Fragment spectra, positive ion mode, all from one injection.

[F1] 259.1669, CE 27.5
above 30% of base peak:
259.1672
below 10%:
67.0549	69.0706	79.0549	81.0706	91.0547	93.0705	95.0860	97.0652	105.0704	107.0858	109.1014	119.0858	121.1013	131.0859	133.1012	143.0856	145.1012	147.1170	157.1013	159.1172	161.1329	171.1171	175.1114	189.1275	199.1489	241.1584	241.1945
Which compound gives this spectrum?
Ion C15H24NaO2+, likely [M+Na]+ of C15H24O2; structure open.

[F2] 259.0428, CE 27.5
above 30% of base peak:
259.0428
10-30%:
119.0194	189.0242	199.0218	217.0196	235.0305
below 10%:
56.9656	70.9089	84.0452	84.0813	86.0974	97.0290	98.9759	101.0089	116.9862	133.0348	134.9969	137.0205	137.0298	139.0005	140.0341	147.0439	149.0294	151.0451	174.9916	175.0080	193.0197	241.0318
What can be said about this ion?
Neutral losses: H2O to 241.0318, C2H4O2 to 199.0218. By mass alone: 140.0341 C6H6NO3+, 97.0290 C5H5O2+, 84.0452 C4H6NO+.

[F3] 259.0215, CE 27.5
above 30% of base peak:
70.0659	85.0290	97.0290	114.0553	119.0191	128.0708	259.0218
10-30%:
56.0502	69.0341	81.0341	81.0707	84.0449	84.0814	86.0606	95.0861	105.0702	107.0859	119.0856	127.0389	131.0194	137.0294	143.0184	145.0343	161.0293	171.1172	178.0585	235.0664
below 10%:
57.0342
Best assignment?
By mass alone: 114.0553 C5H8NO2+, 97.0290 C5H5O2+, 85.0290 C4H5O2+.

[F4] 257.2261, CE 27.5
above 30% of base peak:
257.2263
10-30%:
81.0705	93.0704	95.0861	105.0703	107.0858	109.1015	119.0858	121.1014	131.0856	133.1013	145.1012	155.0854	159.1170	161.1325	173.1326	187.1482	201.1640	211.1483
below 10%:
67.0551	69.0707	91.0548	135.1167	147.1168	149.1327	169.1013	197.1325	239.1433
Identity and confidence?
Neutral losses: C4H8 to 201.1640. Ion formula C19H29+; adduct and structure open.

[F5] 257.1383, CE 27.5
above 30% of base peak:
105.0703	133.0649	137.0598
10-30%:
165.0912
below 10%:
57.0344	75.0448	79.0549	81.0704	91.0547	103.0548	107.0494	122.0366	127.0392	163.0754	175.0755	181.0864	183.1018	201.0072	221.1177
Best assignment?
Tentatively 2-[4-(3-Hydroxypropyl)-2-methoxyphenoxy]-1,3-propanediol, COc1cc(CCCO)ccc1OC(CO)CO (C13H20O5, [M+H]+). Likely class: Phenol ethers.
Possible structures for C13H20O5 [M+H]+ (probability): 2-[4-(3-Hydroxypropyl)-2-methoxyphenoxy]-1,3-propanediol, COc1cc(CCCO)ccc1OC(CO)CO: 63% | something else: 37%

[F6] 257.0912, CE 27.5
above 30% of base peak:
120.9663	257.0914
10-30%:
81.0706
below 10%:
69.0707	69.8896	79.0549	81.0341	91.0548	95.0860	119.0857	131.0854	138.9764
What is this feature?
Ion formula probably C10H19NaO4P+. Much of the strong signal is not assigned to this ion.

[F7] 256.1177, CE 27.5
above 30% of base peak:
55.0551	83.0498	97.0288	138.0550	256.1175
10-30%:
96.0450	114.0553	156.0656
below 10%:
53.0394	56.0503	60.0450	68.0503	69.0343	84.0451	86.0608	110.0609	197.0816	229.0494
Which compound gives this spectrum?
Ion formula probably C12H18NO5+.

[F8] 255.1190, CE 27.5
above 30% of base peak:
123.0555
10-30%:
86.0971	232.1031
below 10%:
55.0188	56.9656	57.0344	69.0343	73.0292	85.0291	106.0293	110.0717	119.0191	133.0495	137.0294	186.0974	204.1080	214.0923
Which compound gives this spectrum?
Tentative formulas, best first: C8H19N2O7+ 0.18.

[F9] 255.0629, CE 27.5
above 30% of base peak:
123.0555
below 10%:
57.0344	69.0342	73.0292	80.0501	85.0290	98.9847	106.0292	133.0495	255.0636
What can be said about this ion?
By mass alone: 123.0555 C6H7N2O+. Tentative formulas, best first: C11H7N6O2+ 0.11.

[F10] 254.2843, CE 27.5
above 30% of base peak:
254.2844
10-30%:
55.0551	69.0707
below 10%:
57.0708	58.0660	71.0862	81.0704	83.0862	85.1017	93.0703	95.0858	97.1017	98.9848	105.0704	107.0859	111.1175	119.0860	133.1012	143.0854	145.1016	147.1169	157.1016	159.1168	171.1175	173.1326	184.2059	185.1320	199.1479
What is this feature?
Ion C17H36N+, likely [M+H]+ of C17H35N; structure open.

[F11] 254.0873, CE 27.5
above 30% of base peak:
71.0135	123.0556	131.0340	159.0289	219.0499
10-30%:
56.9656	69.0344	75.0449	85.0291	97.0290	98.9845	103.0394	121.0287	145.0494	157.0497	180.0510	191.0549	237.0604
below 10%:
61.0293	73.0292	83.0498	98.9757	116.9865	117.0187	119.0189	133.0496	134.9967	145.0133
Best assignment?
Neutral losses: NH3 to 237.0604, H2O + NH3 to 219.0499. Ion formula probably C8H16NO8+. The call may need more than this one scan.

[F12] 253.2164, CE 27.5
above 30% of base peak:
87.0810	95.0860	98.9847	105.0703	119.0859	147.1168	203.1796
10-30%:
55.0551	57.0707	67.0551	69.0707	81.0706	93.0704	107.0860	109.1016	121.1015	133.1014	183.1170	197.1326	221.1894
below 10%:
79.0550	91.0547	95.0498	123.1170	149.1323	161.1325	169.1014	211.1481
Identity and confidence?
Ion formula C16H29O2+; adduct and structure open.

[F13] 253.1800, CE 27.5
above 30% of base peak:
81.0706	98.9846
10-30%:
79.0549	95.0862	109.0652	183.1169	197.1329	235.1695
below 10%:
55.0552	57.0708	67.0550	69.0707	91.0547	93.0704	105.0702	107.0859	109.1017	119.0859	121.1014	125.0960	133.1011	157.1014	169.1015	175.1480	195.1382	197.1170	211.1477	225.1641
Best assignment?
Neutral losses: H2O to 235.1695. Ion formula C15H25O3+; adduct and structure open.

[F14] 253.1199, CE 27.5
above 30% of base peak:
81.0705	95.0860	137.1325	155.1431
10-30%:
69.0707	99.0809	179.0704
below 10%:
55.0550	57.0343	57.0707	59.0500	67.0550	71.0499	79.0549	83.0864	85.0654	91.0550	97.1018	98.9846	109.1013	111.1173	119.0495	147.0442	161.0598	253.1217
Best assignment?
Neutral losses: H3PO4 to 155.1431. Ion formula probably C10H22O5P+.

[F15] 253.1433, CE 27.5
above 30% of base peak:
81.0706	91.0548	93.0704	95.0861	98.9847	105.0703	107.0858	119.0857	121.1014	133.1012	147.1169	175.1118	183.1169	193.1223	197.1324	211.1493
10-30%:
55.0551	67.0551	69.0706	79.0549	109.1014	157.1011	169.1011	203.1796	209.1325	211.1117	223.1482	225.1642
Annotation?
Neutral losses: C2H4O2 to 193.1223, C5H8O4 to 121.1014, C6H10O4 to 107.0858. Ion C14H21O4+, likely [M+H]+ of C14H20O4; structure open.
Possible structures for C14H20O4 [M+H]+ (probability): CC(=O)OC1CCC2(C)C(C)CC3C(=O)OC32C1: 7% | C=C(C)C1CCC2(C)COC(=O)C2(OC(C)=O)C1: 6% | something else: 87%

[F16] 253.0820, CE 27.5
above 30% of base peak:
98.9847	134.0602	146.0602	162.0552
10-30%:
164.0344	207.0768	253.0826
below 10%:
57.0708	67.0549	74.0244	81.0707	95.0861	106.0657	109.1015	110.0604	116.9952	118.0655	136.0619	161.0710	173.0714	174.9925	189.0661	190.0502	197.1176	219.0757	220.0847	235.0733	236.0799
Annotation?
Neutral losses: CH2O2 to 207.0768. Ion C11H13N2O5+, likely [M+H]+ of C11H12N2O5; structure open.

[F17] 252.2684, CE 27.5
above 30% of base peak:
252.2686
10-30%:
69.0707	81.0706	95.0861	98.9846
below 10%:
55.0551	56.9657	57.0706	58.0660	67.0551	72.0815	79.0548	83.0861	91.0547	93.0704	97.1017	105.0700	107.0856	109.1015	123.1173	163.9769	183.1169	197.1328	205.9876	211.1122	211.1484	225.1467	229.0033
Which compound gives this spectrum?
Ion formula C17H34N+; adduct and structure open.
Possible structures for C17H33N [M+H]+ (probability): N-ethylpentadeca-4,14-dien-1-amine, C=CCCCCCCCCC=CCCCNCC: 10% | 2-methyl-6-[(E)-undec-2-enyl]piperidine, CCCCCCCCC=CCC1CCCC(C)N1: 7% | C=CCCCCCCCCC=CCCCN(C)C (in silico): 3% | something else: 80%

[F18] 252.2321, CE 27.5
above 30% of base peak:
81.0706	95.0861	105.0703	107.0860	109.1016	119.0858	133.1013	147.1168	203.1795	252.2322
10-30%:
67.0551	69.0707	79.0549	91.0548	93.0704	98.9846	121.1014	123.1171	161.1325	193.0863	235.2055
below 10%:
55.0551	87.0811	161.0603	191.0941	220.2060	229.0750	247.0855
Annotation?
Neutral losses: NH3 to 235.2055. Ion formula probably C16H30NO+. Likely class: Prenol lipids.

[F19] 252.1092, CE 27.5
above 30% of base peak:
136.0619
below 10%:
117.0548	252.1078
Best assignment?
Tentatively Deoxyadenosine, Nc1ncnc2c1ncn2C1CC(O)C(CO)O1 (C10H13N5O3, [M+H]+).
Possible structures for C10H13N5O3 [M+H]+ (probability): Deoxyadenosine, Nc1ncnc2c1ncn2C1CC(O)C(CO)O1: 56% | 5'-deoxyadenosine, CC1OC(n2cnc3c(N)ncnc32)C(O)C1O: 5% | something else: 39%

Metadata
Source given for the study: Solidago canadensis
Mass spectrometer: Q Exactive
Data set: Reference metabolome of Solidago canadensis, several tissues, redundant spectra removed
